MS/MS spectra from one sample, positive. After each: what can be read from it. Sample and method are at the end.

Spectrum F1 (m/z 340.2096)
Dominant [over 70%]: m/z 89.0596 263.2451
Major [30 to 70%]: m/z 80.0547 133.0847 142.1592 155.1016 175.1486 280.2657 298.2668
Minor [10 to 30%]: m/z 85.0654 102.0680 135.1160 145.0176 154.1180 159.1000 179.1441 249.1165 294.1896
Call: Low-mass fragments fit 142.1592 C9H20N+, 135.1160 C10H15+, 89.0596 C4H9O2+. Often a marker: 89.0596 (polyethylene glycol unit); isomers are possible. Formula: undetermined. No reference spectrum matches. It comes off at 395 s.

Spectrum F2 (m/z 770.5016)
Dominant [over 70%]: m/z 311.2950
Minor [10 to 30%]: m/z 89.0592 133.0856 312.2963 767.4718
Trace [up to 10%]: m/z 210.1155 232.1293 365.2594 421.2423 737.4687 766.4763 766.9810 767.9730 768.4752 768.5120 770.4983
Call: Low-mass fragments fit 133.0856 C6H13O3+, 89.0592 C4H9O2+. Often a marker: 133.0856 (polyethylene glycol unit); isomers are possible. Formula: undetermined. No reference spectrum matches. It comes off at 454 s.

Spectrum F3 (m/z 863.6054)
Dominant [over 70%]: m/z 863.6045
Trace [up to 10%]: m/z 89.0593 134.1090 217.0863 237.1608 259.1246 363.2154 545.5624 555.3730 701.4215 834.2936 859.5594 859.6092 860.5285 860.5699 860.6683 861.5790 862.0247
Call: Low-mass fragments fit 89.0593 C4H9O2+. Often a marker: 89.0593 (polyethylene glycol unit); isomers are possible. Formula: undetermined. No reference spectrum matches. It comes off at 462 s.

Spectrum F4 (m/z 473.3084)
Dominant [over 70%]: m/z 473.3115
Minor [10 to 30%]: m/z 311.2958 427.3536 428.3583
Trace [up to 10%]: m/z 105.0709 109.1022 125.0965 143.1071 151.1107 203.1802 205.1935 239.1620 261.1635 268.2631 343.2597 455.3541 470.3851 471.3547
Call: Low-mass fragments fit 125.0965 C8H13O+. Formula: undetermined. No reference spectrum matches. It comes off at 469 s.

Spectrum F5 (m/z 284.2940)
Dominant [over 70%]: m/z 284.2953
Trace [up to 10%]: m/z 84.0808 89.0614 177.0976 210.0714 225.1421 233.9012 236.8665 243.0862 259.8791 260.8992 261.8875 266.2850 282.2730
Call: Ion formula probably C18H38NO+. It comes off at 500 s.

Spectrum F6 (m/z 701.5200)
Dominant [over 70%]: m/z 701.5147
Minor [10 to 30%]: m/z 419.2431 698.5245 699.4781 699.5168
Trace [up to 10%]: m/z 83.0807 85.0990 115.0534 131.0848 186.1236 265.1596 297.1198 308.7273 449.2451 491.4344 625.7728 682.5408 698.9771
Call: Low-mass fragments fit 131.0848 C10H11+, 115.0534 C9H7+. Formula: undetermined. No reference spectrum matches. It comes off at 510 s.

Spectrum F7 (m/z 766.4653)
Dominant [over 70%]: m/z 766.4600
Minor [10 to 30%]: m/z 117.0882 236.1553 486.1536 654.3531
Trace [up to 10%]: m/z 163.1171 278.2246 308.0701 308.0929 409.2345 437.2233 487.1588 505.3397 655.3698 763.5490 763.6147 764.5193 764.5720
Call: Ion formula probably C44H60N7O5+. Likely class: Benzene and substituted derivatives. It comes off at 518 s.
Assigned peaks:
  m/z 766.4600 C44H60N7O5+ (precursor)
  m/z 655.3698 C38H49N5O5+•
  m/z 308.0929 C19H10N5+
  m/z 236.1553 C18H20+•

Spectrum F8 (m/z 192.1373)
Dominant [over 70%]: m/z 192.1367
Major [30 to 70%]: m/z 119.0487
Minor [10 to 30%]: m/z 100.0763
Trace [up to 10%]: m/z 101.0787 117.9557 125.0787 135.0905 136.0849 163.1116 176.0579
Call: Ion C12H18NO+, likely [M+H]+ of C12H17NO; structure open. This scan alone may not settle the call. It comes off at 550 s.
Structure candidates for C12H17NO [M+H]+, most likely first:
  DEET, CCN(CC)C(=O)c1cccc(C)c1, p=0.20
  something else, p=0.80
Assigned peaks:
  m/z 192.1367 C12H18NO+ (precursor)
  m/z 163.1116 C11H15O+ (CH3N lost)
  m/z 119.0487 C8H7O+ (C4H11N lost)
  m/z 100.0763 C5H10NO+ (C7H8 lost)
